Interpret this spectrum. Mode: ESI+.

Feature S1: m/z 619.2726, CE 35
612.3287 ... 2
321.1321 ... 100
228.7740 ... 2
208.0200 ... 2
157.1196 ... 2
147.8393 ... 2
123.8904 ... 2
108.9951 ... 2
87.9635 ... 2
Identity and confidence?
Ion formula probably C30H44NaO12+. tR 489 s.
Fragment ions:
321.1321: C15H22NaO6+

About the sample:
Sample origin: Vibrio cholerae
MS platform: Thermo Fusion Orbitrap
Strain: N16961 background
Method: rp pos
Material: bacterial cells
Run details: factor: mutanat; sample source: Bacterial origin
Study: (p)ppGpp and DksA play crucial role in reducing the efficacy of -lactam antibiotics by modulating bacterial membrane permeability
